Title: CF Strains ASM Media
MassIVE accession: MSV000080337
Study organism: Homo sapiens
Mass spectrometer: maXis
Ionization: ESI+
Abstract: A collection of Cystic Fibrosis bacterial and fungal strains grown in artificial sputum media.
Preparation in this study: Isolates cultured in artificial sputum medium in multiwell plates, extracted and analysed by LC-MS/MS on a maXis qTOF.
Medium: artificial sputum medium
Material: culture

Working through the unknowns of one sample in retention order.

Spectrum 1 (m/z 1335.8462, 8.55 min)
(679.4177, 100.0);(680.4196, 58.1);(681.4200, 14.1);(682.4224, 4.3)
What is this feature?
Best ion formula, uncertain: C78H120NaO16+. This ion alone may not settle the call. Some main peaks are unassigned, so the spectrum may be mixed.

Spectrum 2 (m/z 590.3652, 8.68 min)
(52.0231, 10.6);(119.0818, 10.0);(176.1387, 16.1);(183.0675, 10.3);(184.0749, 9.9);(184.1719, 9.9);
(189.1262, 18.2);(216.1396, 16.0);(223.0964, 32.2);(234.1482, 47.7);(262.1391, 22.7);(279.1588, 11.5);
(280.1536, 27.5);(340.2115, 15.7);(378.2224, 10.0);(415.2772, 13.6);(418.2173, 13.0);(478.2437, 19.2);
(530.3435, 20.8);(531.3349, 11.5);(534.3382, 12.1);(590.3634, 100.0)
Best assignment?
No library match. No formula scored well. Precursor loses C2H4O2 to 530.3435.

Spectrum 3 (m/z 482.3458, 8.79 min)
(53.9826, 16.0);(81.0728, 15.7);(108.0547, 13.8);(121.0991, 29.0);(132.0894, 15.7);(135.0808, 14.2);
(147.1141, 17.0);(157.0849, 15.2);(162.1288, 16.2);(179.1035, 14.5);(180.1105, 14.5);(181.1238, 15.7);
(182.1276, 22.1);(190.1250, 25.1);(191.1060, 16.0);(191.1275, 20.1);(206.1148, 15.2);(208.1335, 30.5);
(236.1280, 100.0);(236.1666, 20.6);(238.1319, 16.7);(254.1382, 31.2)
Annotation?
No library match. No formula scored well. Small ions: 162.1288 C11H16N+.

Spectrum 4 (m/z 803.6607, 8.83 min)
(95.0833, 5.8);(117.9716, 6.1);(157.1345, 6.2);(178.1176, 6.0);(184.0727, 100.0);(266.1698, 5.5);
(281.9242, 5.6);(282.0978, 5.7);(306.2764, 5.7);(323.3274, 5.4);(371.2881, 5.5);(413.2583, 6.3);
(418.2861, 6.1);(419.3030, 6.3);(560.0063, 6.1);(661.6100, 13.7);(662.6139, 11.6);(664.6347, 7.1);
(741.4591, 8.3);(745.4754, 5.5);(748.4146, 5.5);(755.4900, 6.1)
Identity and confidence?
Best ion formula, uncertain: C45H92N2O7P+.

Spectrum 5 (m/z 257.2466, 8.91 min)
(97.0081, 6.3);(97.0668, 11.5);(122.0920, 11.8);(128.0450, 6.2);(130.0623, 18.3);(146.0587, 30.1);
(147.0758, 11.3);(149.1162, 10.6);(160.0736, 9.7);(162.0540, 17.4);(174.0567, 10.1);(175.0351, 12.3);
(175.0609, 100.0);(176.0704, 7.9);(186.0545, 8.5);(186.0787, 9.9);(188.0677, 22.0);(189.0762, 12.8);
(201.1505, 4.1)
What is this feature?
Best ion formula, uncertain: C16H33O2+. This scan alone may not settle the call. Some main peaks are unassigned, so the spectrum may be mixed.

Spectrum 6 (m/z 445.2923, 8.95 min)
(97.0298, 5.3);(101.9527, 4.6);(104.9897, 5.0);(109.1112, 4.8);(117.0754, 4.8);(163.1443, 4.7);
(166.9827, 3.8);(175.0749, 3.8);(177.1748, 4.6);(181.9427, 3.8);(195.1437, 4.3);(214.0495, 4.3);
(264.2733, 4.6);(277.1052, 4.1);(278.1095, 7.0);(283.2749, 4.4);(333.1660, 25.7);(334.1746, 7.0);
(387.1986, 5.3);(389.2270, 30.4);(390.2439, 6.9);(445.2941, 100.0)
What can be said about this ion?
Best ion formula, uncertain: C25H42NaO5+. This ion alone may not settle the call.

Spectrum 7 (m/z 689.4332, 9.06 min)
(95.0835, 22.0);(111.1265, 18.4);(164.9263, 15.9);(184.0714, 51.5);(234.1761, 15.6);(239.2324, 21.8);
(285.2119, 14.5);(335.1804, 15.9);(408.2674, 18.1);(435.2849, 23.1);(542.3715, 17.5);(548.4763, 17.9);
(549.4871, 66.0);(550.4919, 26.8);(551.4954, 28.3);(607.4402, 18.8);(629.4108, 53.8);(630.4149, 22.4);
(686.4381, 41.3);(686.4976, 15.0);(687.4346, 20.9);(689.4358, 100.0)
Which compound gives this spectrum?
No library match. No formula scored well. Precursor loses C2H4O2 to 629.4108.

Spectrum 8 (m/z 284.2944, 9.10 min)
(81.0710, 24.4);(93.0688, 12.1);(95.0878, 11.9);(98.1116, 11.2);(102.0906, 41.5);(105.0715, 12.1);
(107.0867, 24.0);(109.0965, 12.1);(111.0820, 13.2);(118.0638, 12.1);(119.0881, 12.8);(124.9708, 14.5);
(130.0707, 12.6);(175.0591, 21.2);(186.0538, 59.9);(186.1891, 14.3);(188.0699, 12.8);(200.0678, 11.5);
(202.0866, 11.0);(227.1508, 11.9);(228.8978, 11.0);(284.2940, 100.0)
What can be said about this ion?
Best ion formula, uncertain: C18H38NO+. Some main peaks are unassigned, so the spectrum may be mixed.

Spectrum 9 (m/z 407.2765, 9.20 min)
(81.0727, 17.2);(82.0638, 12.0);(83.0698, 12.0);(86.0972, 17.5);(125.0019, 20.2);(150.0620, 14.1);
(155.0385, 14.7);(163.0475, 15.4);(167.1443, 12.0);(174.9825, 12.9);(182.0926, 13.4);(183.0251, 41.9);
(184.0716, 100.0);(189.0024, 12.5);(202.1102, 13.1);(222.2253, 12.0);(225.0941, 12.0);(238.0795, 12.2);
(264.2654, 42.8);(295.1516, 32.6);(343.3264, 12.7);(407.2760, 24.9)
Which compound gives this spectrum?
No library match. No formula scored well. Small ions: 167.1443 C11H19O+, 86.0972 C5H12N+.

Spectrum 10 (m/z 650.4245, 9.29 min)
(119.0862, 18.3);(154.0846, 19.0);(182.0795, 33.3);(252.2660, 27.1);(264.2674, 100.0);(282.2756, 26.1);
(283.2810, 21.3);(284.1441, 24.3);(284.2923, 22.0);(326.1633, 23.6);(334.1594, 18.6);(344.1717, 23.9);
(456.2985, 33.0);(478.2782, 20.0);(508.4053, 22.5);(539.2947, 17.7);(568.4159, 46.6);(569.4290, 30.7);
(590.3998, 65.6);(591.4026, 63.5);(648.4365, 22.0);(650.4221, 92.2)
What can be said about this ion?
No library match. No formula scored well. Precursor loses C2H4O2 to 590.3998. Small ions: 119.0862 C9H11+.

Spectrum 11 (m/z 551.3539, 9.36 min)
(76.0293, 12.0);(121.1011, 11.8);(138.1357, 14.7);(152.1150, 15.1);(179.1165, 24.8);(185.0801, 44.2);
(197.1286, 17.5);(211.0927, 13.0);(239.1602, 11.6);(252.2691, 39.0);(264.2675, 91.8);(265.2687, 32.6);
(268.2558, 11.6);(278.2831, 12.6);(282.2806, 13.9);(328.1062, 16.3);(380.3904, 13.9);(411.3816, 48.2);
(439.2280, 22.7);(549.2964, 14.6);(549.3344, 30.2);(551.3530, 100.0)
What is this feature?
Best ion formula, uncertain: C29H52NaO8+. This scan alone may not settle the call.

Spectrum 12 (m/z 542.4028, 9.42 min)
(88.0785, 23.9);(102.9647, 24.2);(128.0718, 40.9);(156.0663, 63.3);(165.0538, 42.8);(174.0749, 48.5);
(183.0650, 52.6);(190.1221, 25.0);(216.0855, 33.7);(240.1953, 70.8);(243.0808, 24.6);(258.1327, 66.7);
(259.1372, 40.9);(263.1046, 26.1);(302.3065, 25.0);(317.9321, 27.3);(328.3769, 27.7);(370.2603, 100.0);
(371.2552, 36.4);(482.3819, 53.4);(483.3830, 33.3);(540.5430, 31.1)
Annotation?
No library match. Formula candidates: C30H56NO7+ 0.25. Precursor loses C2H4O2 to 482.3819. Small ions: 128.0718 C6H10NO2+.

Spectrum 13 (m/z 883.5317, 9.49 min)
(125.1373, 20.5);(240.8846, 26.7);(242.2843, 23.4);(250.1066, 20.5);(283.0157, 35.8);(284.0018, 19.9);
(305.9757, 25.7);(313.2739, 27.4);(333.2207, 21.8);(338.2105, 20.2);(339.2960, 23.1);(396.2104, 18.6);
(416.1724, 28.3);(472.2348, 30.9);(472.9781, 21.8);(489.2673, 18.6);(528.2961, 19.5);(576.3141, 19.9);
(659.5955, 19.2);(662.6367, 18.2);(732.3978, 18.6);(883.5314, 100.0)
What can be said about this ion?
Tentatively the lipid PI 36:3 (C45H81O13P, [M+Na]+).

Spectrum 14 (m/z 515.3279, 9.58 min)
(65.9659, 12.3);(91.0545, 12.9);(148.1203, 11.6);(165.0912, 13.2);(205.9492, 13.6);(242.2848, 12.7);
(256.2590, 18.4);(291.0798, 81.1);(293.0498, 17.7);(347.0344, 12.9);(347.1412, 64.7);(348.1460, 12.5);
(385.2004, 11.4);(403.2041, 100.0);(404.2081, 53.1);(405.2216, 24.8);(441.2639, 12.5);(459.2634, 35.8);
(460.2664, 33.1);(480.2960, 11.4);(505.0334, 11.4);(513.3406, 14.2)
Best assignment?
Likely formula C31H47O4P ([M+H]+, ion C31H48O4P+). This scan alone may not settle the call.
Candidates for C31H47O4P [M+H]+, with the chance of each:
  CC(=O)CP(=O)(Oc1ccc(C(C)(C)C)cc1C(C)(C)C)Oc1ccc(C(C)(C)C)cc1C(C)(C)C (in silico) (5%)
  CC(C)(C)c1cc2c(c(C(C)(C)C)c1)OP(=O)(O)Oc1c(cc(C(C)(C)C)cc1C(C)(C)C)CCC2 (5%)
  not listed (90%)

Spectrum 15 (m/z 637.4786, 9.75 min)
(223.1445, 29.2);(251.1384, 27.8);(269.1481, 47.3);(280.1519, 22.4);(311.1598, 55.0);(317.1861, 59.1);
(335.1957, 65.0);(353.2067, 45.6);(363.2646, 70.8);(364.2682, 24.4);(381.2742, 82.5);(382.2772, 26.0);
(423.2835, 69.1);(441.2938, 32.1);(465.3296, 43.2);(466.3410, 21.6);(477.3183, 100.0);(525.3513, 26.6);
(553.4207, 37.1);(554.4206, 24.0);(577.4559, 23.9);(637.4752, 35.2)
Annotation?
Likely formula C36H64N2O7 ([M+H]+, ion C36H65N2O7+). This ion alone may not settle the call.

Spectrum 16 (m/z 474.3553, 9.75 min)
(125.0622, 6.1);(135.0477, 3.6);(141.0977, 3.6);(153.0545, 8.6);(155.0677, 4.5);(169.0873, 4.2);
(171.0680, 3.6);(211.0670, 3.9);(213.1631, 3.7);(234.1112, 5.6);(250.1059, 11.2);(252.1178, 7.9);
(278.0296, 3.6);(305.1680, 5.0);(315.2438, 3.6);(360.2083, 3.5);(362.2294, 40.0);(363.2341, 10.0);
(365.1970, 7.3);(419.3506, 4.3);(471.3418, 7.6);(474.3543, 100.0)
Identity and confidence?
Best ion formula, uncertain: C29H48NO4+. This scan alone may not settle the call.

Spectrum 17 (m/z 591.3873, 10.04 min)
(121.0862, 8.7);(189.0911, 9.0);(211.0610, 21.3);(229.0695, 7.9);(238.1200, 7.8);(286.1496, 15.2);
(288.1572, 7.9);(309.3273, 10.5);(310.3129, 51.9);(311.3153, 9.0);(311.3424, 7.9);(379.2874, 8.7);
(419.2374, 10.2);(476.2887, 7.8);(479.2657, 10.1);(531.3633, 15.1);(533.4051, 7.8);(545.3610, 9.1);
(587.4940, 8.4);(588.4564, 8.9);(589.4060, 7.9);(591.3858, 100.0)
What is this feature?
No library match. No formula scored well. Precursor loses C2H4O2 to 531.3633. Small ions: 121.0862 C5H13O3+.

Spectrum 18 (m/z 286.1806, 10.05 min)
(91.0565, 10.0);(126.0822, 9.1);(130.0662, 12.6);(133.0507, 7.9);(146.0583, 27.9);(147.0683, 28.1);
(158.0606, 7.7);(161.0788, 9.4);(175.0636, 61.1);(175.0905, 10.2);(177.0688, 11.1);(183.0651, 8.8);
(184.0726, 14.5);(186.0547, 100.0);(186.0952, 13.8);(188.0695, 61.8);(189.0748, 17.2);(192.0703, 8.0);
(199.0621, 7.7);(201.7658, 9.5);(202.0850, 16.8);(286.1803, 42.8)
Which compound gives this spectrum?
Likely formula C18H23NO2 ([M+H]+, ion C18H24NO2+).
Candidates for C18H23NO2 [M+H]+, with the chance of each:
  1-hydroxy-2-(non-1-en-1-yl)quinolin-4-one, CCCCCCCC=Cc1cc(=O)c2ccccc2n1O (29%)
  3-(3-cyclohexylpropyl)-4-hydroxy-1H-quinolin-2-one, O=c1[nH]c2ccccc2c(O)c1CCCC1CCCCC1 (3%)
  not listed (68%)

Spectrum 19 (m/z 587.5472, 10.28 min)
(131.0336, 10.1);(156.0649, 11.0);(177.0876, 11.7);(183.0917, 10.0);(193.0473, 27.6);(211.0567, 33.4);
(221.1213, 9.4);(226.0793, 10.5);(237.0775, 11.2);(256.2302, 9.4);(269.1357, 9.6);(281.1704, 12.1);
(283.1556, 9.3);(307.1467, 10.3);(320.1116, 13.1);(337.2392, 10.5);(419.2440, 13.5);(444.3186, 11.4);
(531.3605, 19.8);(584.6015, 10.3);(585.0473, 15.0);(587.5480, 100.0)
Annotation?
Ion formula C36H72N2NaO2+; adduct and structure open. This ion alone may not settle the call. Some main peaks are unassigned, so the spectrum may be mixed.

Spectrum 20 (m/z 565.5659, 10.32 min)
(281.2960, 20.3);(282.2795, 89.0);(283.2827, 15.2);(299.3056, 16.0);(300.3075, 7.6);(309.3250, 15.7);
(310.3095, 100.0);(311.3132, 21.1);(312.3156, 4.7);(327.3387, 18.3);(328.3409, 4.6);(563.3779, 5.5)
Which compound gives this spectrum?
Likely N-[2-(hexadecanoylamino)ethyl]octadecanamide, CCCCCCCCCCCCCCCCCC(=O)NCCNC(=O)CCCCCCCCCCCCCCC or a close isomer (C36H72N2O2, [M+H]+).
Candidates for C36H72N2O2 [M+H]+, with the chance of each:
  N-[2-(hexadecanoylamino)ethyl]octadecanamide, CCCCCCCCCCCCCCCCCC(=O)NCCNC(=O)CCCCCCCCCCCCCCC (72%)
  not listed (28%)

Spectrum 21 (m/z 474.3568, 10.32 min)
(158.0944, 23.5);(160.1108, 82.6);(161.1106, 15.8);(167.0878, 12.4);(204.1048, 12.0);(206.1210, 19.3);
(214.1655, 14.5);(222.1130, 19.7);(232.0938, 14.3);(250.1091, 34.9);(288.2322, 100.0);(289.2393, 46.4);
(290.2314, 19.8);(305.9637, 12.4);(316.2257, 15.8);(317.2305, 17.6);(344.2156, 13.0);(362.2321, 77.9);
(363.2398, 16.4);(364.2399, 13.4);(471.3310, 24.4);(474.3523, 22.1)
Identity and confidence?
Best ion formula, uncertain: C29H48NO4+. Class: Piperidines.

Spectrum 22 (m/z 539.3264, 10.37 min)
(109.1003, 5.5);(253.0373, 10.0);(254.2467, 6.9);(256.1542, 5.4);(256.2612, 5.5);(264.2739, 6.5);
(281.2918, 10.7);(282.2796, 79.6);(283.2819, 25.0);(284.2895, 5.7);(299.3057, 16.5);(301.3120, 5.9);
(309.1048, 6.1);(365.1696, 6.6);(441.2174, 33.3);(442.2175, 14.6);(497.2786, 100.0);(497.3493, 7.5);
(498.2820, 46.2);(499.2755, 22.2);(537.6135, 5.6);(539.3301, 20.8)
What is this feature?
Best ion formula, uncertain: C31H49NaO4P+. This ion alone may not settle the call.
